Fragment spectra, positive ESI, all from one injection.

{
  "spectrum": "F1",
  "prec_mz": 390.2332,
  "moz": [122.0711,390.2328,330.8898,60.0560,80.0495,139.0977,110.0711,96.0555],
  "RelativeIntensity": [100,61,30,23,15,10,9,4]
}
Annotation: Fragments with one fitting formula: 139.0977 C6H11N4+, 122.0711 C6H8N3+, 110.0711 C5H8N3+, 80.0495 C5H6N+. No formula scored well. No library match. Retention 369 s.

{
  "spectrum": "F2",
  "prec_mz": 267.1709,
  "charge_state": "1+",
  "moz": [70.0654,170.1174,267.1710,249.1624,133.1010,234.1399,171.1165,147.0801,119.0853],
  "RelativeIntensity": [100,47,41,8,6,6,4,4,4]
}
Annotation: [M+H]+ of C14H22N2O3; a weak lead is O=C(O)C1CC2CCCCC2N1C(=O)C1CCCN1 or something close to it. Confidence 0.50. Retention 370 s.
Assigned peaks: 70.0654 C4H8N+ | 119.0853 C9H11+ | 133.1010 C10H13+ | 147.0801 C10H11O+ | 170.1174 C9H16NO2+ loss of C5H7NO | 171.1165 C13H15+ loss of CH8N2O3 | 267.1710 C14H23N2O3+ precursor
Structure candidates for C14H22N2O3 [M+H]+, most likely first: O=C(O)C1CC2CCCCC2N1C(=O)C1CCCN1: 0.35 | other: 0.65

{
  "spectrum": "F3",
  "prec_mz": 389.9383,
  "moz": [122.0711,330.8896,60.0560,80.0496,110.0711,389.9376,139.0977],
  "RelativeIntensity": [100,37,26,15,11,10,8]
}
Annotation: Fragments with one fitting formula: 139.0977 C6H11N4+, 122.0711 C6H8N3+, 110.0711 C5H8N3+, 80.0496 C5H6N+. Candidate ion formulas, none certain: C11H9BrN3O6S+ (84% of fragment height). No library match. Retention 372 s.

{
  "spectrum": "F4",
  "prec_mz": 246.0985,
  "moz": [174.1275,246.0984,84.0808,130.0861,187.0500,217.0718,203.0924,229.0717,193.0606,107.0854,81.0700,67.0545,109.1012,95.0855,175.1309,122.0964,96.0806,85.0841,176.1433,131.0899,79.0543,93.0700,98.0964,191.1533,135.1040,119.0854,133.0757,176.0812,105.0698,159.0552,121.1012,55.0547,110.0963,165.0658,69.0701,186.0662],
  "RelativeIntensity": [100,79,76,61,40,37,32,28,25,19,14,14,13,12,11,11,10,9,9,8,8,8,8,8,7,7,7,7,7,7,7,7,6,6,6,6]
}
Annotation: C11H12N5O2+; most likely C11H11N5O2 as [M+H]+. No structure assigned. Retention 373 s.

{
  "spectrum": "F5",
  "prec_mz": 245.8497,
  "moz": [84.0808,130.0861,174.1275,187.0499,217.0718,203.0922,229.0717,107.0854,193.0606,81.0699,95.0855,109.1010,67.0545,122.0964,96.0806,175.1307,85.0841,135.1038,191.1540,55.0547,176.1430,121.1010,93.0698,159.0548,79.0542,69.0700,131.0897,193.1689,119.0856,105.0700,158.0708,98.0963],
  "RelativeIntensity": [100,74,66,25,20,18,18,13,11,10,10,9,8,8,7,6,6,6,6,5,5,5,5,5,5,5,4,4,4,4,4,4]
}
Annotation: No formula scored well. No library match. Retention 374 s.

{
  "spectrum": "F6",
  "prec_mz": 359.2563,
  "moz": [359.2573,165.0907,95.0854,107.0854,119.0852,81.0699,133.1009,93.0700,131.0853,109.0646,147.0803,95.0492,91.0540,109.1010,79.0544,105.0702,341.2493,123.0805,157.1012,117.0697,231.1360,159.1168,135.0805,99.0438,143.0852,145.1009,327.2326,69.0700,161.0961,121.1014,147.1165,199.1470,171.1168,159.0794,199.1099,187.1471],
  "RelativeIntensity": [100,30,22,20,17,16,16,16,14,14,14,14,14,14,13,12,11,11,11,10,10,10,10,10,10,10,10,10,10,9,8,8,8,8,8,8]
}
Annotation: C23H35O3+; most likely C23H34O3 as [M+H]+. No structure assigned. Confidence 0.85. Retention 374 s.
Assigned peaks: 69.0700 C5H9+ | 79.0544 C6H7+ | 81.0699 C6H9+ | 91.0540 C7H7+ | 93.0700 C7H9+ | 95.0492 C6H7O+ | 95.0854 C7H11+ | 99.0438 C5H7O2+ | 105.0702 C8H9+ | 107.0854 C8H11+ | 109.0646 C7H9O+ | 109.1010 C8H13+ | 117.0697 C9H9+ | 119.0852 C9H11+ | 121.1014 C9H13+ | 123.0805 C8H11O+ | 131.0853 C10H11+ | 133.1009 C10H13+ | 135.0805 C9H11O+ | 143.0852 C11H11+ | 145.1009 C11H13+ | 147.0803 C10H11O+ | 147.1165 C11H15+ | 157.1012 C12H13+ | 159.0794 C11H11O+ | 159.1168 C12H15+ | 161.0961 C11H13O+ | 165.0907 C10H13O2+ | 171.1168 C13H15+ | 187.1471 C14H19+ | 199.1470 C15H19+ | 359.2573 C23H35O3+ precursor

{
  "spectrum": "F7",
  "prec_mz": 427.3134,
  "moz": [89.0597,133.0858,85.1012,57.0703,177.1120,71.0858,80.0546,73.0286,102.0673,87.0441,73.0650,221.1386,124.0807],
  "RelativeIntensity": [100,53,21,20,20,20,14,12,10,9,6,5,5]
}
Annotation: Fragments with one fitting formula: 133.0858 C6H13O3+, 89.0597 C4H9O2+, 87.0441 C4H7O2+, 85.1012 C6H13+, 73.0650 C4H9O+, 73.0286 C3H5O2+, 71.0858 C5H11+, 57.0703 C4H9+. No formula scored well. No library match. Retention 375 s.

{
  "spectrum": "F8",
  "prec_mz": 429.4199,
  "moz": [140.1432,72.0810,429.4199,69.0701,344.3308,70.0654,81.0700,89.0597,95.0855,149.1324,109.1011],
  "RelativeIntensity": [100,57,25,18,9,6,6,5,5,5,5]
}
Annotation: Likely CC(C)=CCNCCCCN(CC=C(C)C)CC1C(C)=CCC2C(C)(C)CCCC12C (C29H52N2, [M+H]+). Confidence 0.70. Retention 376 s.
Assigned peaks: 69.0701 C5H9+ | 70.0654 C4H8N+ | 72.0810 C4H10N+ | 81.0700 C6H9+ | 95.0855 C7H11+ | 109.1011 C8H13+ | 140.1432 C9H18N+ | 149.1324 C11H17+ | 344.3308 C24H42N+ loss of C5H11N | 429.4199 C29H53N2+ precursor
Structure candidates for C29H52N2 [M+H]+, most likely first: CC(C)=CCNCCCCN(CC=C(C)C)CC1C(C)=CCC2C(C)(C)CCCC12C: 0.70 | other: 0.30

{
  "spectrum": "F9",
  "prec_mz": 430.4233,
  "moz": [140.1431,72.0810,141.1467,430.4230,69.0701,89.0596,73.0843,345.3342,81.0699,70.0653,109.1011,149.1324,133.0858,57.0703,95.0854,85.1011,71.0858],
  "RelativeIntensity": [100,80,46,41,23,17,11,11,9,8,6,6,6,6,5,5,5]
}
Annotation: Tentatively CC(C)=CCNCCCCN(CC=C(C)C)CC1C(C)=CCC2C(C)(C)CCCC12C (C29H52N2, [M+H]+). What was isolated is the M+1 isotope of that ion. Confidence 0.64. Retention 376 s.

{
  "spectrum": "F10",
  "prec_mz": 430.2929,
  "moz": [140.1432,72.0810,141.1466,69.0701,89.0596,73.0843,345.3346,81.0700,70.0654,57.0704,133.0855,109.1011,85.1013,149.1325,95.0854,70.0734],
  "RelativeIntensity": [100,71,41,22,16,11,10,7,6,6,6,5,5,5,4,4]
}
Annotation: Fragments with one fitting formula: 140.1432 C9H18N+, 133.0855 C6H13O3+, 109.1011 C8H13+, 89.0596 C4H9O2+, 85.1013 C6H13+, 81.0700 C6H9+, 72.0810 C4H10N+, 70.0654 C4H8N+, 69.0701 C5H9+. No formula scored well. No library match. Retention 377 s.

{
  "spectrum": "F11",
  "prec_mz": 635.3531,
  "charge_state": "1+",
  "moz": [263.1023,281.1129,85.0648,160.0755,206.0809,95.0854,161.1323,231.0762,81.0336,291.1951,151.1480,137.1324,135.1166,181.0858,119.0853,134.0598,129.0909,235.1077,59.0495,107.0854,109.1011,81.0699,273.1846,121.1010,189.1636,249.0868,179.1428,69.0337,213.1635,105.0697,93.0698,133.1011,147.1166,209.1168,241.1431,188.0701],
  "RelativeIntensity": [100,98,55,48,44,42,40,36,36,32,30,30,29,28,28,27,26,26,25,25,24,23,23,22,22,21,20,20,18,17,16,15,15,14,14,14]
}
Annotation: Best ion formula, uncertain: C33H51N2O10+. Confidence 0.89. Retention 377 s.
Assigned peaks: 59.0495 C3H7O+ | 69.0337 C4H5O+ | 81.0336 C5H5O+ | 81.0699 C6H9+ | 85.0648 C5H9O+ | 93.0698 C7H9+ | 95.0854 C7H11+ | 105.0697 C8H9+ | 107.0854 C8H11+ | 109.1011 C8H13+ | 119.0853 C9H11+ | 121.1010 C9H13+ | 129.0909 C7H13O2+ | 133.1011 C10H13+ | 134.0598 C8H8NO+ | 135.1166 C10H15+ | 137.1324 C10H17+ | 147.1166 C11H15+ | 151.1480 C11H19+ | 160.0755 C10H10NO+ | 161.1323 C12H17+ | 179.1428 C12H19O+ | 181.0858 C10H13O3+ | 188.0701 C11H10NO2+ | 189.1636 C14H21+ | 206.0809 C11H12NO3+ | 209.1168 C12H17O3+ | 213.1635 C16H21+ | 231.0762 C12H11N2O3+ | 235.1077 C12H15N2O3+ | 241.1431 C13H21O4+ | 249.0868 C12H13N2O4+ | 263.1023 C13H15N2O4+ | 273.1846 C18H25O2+ | 281.1129 C13H17N2O5+ | 291.1951 C18H27O3+

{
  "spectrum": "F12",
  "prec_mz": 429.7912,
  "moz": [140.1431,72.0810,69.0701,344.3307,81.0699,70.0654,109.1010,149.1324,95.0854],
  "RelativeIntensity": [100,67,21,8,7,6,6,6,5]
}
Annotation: Fragments with one fitting formula: 149.1324 C11H17+, 140.1431 C9H18N+, 109.1010 C8H13+, 81.0699 C6H9+, 72.0810 C4H10N+, 70.0654 C4H8N+, 69.0701 C5H9+. No formula scored well. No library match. Retention 377 s.

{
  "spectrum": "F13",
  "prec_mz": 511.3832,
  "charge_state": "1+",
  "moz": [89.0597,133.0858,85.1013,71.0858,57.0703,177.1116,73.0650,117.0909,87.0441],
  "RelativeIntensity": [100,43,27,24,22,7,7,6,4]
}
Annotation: [M+H]+ of C26H54O9; a weak lead is CCCCCCCCCCOCCOCCOCCOCCOCCOCCOCCOCCO or something close to it. Class: Organooxygen compounds. Confidence 0.62. Retention 380 s.
Assigned peaks: 57.0703 C4H9+ | 71.0858 C5H11+ | 73.0650 C4H9O+ | 85.1013 C6H13+ | 87.0441 C4H7O2+ | 89.0597 C4H9O2+ | 117.0909 C6H13O2+ | 133.0858 C6H13O3+ | 177.1116 C8H17O4+
Structure candidates for C26H54O9 [M+H]+, most likely first: CCCCCCCCCCOCCOCCOCCOCCOCCOCCOCCOCCO: 0.62 | other: 0.38

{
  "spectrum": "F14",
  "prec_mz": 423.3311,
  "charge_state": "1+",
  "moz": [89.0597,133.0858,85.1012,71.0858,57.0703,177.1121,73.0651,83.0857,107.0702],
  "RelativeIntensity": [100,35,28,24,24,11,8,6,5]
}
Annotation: [M+H]+ of C22H46O7; a weak lead is CCCCCCCCCCOCCOCCOCCOCCOCCOCCO or something close to it. Class: Organooxygen compounds. Confidence 0.60. Retention 382 s.
Assigned peaks: 57.0703 C4H9+ | 71.0858 C5H11+ | 73.0651 C4H9O+ | 83.0857 C6H11+ | 85.1012 C6H13+ | 89.0597 C4H9O2+ | 107.0702 C4H11O3+ | 133.0858 C6H13O3+ | 177.1121 C8H17O4+
Structure candidates for C22H46O7 [M+H]+, most likely first: CCCCCCCCCCOCCOCCOCCOCCOCCOCCO: 0.60 | other: 0.40

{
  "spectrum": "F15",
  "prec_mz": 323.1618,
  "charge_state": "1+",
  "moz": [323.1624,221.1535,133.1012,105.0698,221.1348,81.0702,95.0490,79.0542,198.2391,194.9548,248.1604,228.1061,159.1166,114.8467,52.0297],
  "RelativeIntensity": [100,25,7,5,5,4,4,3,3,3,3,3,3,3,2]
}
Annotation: Fragments with one fitting formula: 159.1166 C12H15+, 133.1012 C10H13+, 105.0698 C8H9+, 95.0490 C6H7O+, 81.0702 C6H9+, 79.0542 C6H7+. Candidate ion formulas, none certain: C14H28O6P+ (58% of fragment height). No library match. Retention 386 s.

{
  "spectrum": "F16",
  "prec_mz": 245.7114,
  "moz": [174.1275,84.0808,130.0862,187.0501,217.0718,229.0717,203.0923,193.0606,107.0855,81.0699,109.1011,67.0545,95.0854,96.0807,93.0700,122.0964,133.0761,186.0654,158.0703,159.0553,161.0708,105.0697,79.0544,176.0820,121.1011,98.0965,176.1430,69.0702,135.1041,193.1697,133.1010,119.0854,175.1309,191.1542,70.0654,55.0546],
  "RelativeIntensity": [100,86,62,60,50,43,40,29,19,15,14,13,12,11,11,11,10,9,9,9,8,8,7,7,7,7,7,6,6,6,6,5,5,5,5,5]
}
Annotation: No formula scored well. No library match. Retention 391 s.

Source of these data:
Source given for the study: environmental samples
Acquired on: Q Exactive
Method: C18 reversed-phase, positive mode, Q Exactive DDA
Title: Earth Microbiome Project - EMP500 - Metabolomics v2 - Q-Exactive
